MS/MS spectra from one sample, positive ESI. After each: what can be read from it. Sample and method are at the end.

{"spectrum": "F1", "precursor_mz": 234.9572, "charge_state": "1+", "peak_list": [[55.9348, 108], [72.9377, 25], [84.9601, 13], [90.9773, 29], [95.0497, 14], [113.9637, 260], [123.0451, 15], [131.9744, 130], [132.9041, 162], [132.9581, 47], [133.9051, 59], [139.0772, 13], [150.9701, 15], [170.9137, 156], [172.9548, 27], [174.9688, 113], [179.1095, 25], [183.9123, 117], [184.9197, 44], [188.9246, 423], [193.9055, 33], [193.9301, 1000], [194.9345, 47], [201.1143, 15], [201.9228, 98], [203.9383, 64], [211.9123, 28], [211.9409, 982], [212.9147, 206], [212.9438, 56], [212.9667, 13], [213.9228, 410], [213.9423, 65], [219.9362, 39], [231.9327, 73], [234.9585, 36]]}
Likely inorganic or metal-containing ion. Elutes at 84 s.

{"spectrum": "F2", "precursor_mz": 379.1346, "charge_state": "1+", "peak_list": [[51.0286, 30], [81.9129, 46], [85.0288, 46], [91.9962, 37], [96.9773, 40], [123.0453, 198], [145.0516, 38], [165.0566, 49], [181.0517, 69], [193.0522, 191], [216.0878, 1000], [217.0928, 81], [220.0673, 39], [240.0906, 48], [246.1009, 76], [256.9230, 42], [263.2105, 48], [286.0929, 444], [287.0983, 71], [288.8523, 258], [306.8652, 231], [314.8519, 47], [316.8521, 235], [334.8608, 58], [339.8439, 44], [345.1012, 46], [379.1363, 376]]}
Formula candidates: C14H23N2O10+ 0.09. Elutes at 89 s.

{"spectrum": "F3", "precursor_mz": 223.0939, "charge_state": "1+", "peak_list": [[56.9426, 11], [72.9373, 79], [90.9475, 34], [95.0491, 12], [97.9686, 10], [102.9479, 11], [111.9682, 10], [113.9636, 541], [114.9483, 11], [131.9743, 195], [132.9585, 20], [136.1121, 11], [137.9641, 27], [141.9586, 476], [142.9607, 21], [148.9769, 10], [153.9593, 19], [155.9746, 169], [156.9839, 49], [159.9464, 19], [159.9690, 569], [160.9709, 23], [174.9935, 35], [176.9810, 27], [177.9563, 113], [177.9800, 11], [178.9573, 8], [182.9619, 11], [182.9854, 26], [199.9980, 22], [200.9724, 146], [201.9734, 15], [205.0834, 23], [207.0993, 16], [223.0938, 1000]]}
Best ion formula, uncertain: C10H16NaO4+. A better scan would help confirm this. Some main peaks are unassigned, so the spectrum may be mixed. Elutes at 81 s.

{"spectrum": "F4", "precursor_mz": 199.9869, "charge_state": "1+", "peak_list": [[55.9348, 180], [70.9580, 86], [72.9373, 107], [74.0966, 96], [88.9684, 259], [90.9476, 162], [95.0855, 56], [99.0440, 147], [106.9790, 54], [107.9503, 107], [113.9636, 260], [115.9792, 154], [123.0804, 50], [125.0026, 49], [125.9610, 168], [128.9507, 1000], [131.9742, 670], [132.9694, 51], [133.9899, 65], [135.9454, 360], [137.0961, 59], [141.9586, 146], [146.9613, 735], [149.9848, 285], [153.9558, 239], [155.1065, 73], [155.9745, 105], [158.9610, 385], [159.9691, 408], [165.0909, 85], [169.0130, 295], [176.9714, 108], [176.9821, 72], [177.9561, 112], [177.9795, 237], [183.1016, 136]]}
Likely inorganic or metal-containing ion. Elutes at 88 s.

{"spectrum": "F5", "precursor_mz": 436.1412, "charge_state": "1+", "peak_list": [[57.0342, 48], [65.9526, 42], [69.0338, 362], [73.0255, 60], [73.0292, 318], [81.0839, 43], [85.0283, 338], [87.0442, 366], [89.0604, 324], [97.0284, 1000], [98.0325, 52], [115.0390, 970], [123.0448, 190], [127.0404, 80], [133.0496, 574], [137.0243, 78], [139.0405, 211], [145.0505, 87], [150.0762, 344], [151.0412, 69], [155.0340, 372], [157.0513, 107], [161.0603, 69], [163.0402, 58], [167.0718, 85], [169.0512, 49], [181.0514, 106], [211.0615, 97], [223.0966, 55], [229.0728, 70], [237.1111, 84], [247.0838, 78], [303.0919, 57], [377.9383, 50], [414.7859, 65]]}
Best ion formula, uncertain: C17H26NO12+. A better scan would help confirm this. Elutes at 85 s.
Annotated peaks: 57.0342: C3H5O+; 69.0338: C4H5O+; 73.0292: C3H5O2+; 85.0283: C4H5O2+; 87.0442: C4H7O2+; 89.0604: C4H9O2+; 97.0284: C5H5O2+; 115.0390: C5H7O3+; 123.0448: C7H7O2+; 127.0404: C6H7O3+; 133.0496: C5H9O4+; 137.0243: C7H5O3+; 139.0405: C7H7O3+; 145.0505: C6H9O4+; 150.0762: C5H12NO4+; 155.0340: C7H7O4+; 161.0603: C10H9O2+; 163.0402: C9H7O3+; 167.0718: C9H11O3+; 211.0615: C10H11O5+; 223.0966: C12H15O4+; 237.1111: C13H17O4+; 303.0919: C9H19O11+

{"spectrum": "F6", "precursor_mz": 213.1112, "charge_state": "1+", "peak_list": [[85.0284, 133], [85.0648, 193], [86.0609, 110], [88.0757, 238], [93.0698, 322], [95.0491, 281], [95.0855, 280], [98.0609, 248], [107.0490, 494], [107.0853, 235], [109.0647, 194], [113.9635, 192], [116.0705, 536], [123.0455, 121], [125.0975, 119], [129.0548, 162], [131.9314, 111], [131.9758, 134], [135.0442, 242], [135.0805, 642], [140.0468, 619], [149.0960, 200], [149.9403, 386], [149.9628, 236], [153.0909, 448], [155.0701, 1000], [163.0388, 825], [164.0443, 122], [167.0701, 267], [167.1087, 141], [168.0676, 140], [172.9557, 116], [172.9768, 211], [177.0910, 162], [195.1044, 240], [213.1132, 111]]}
Best ion formula, uncertain: C11H17O4+. A better scan would help confirm this. Elutes at 89 s.
Annotated peaks: 85.0284: C4H5O2+; 85.0648: C5H9O+; 93.0698: C7H9+; 95.0491: C6H7O+; 95.0855: C7H11+; 107.0490: C7H7O+; 107.0853: C8H11+; 109.0647: C7H9O+; 123.0455: C7H7O2+ (C4H10O2 lost); 129.0548: C6H9O3+ (C5H8O lost); 135.0442: C8H7O2+ (C3H10O2 lost); 135.0805: C9H11O+ (C2H6O3 lost); 149.0960: C10H13O+ (CH2O2 + H2O lost); 153.0909: C9H13O2+ (C2H4O2 lost); 155.0701: C8H11O3+ (C3H6O lost); 167.0701: C9H11O3+ (C2H6O lost); 177.0910: C11H13O2+ (2 H2O lost); 213.1132: C11H17O4+ precursor

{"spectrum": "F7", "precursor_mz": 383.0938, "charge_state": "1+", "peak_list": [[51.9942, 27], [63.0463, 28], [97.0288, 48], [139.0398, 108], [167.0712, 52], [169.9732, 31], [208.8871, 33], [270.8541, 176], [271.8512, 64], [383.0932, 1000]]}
Best ion formula, uncertain: C15H20NaO10+. This ion alone may not settle the call. Elutes at 82 s.

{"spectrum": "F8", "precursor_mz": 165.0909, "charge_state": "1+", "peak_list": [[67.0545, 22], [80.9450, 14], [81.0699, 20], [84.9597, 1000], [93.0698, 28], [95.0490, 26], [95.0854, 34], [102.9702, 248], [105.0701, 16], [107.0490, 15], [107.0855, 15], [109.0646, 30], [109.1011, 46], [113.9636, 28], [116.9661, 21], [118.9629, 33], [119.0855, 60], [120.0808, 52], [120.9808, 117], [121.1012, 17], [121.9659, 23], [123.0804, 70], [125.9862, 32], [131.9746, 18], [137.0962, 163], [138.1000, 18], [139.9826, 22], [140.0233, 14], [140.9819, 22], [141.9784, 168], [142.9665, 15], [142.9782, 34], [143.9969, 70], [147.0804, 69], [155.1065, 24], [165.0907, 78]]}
The ion is C10H13O2+. Some main peaks are unassigned, so the spectrum may be mixed. Elutes at 83 s.

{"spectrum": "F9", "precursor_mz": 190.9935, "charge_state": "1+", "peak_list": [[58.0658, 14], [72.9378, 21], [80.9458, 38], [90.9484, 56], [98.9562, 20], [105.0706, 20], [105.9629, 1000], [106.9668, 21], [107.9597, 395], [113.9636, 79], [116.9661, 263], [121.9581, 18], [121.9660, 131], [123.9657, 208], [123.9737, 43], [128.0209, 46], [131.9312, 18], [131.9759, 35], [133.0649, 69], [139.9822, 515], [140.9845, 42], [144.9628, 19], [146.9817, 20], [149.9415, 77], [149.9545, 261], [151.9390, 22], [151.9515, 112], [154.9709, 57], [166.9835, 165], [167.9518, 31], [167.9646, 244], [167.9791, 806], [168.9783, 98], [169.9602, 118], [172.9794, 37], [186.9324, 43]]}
Likely inorganic or metal-containing ion. Elutes at 90 s.

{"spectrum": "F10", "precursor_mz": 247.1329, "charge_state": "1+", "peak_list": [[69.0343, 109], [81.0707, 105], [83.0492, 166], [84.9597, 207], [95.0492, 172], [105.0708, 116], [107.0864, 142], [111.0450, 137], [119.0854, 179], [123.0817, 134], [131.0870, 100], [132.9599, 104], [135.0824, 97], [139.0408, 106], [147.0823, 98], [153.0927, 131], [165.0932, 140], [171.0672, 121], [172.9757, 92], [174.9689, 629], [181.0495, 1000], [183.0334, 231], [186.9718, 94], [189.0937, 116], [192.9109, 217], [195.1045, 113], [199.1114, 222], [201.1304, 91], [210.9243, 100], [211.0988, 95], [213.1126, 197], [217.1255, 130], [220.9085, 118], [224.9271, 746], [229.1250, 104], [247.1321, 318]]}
Best ion formula, uncertain: C15H19O3+. Some main peaks are unassigned, so the spectrum may be mixed. Elutes at 84 s.

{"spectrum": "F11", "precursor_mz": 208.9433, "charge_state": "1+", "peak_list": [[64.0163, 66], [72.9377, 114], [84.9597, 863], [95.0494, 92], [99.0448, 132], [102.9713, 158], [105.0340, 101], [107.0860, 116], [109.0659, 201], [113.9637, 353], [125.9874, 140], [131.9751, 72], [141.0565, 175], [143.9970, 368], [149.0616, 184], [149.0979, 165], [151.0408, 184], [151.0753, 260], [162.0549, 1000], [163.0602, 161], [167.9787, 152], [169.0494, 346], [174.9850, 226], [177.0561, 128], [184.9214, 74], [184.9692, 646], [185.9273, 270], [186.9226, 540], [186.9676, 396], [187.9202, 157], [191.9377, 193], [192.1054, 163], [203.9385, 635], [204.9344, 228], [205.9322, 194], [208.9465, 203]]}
Likely inorganic or metal-containing ion. A better scan would help confirm this. Elutes at 82 s.

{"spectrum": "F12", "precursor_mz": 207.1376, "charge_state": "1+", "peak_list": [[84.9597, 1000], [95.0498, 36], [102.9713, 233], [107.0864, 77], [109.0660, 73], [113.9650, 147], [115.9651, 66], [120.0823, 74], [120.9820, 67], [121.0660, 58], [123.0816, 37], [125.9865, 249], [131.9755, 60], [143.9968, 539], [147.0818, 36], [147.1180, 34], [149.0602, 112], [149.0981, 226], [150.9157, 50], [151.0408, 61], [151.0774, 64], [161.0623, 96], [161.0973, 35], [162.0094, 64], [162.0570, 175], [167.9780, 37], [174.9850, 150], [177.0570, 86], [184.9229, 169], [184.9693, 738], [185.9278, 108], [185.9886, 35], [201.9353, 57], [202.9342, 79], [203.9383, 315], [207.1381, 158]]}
The ion is C13H19O2+. A better scan would help confirm this. Some main peaks are unassigned, so the spectrum may be mixed. Elutes at 86 s.

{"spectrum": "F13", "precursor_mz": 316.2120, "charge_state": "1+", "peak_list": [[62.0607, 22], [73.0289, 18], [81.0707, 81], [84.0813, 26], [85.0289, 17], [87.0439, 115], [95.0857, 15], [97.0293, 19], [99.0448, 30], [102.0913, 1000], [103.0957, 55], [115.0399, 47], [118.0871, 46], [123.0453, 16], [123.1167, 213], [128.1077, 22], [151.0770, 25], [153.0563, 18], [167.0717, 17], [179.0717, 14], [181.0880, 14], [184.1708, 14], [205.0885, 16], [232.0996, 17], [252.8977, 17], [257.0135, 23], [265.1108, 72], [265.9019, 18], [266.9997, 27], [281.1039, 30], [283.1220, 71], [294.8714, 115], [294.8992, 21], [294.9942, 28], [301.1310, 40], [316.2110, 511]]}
Best ion formula, uncertain: C16H30NO5+. A better scan would help confirm this. Elutes at 89 s.
Annotated peaks: 81.0707: C6H9+; 87.0439: C4H7O2+; 102.0913: C5H12NO+; 115.0399: C5H7O3+; 118.0871: C5H12NO2+; 123.1167: C9H15+; 316.2110: C16H30NO5+ precursor
Structure candidates for C16H29NO5 [M+H]+, most likely first: COC(=O)CCC(=O)OCCN1C(C)(C)CC(O)CC1(C)C: 0.10; something else: 0.90

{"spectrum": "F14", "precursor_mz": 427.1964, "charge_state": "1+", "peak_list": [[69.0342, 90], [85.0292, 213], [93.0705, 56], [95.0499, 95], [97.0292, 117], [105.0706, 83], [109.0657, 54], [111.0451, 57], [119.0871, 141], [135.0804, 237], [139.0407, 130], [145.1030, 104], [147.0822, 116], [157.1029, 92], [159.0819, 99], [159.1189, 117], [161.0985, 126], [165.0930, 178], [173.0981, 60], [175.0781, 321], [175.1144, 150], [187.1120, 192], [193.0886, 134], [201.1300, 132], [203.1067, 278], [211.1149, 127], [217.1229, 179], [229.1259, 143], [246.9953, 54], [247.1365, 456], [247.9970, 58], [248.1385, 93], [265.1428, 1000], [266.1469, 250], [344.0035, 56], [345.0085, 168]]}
The ion is C21H31O9+. This ion alone may not settle the call. Elutes at 84 s.

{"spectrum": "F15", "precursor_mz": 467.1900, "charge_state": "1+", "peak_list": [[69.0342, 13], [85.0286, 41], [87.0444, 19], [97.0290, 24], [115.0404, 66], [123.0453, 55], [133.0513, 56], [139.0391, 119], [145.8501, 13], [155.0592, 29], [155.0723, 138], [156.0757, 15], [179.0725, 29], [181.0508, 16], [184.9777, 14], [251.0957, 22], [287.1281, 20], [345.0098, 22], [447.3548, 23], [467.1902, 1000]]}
Best ion formula, uncertain: C21H32NaO10+. A better scan would help confirm this. Elutes at 81 s.
Annotated peaks: 69.0342: C4H5O+; 85.0286: C4H5O2+; 87.0444: C4H7O2+; 97.0290: C5H5O2+; 115.0404: C5H7O3+; 123.0453: C7H7O2+; 139.0391: C7H7O3+; 181.0508: C9H9O4+; 287.1281: C15H20NaO4+; 467.1902: C21H32NaO10+ precursor

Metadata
Sample origin: Homo sapiens
Mass spectrometer: Q Exactive
Preparation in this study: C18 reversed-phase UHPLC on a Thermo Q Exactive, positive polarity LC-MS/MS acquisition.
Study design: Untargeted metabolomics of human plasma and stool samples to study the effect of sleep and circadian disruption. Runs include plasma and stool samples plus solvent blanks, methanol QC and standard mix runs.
Method: C18 RP-UHPLC, positive mode, Q Exactive
Material: feces
Data set: ONR HumanStudy
Accession: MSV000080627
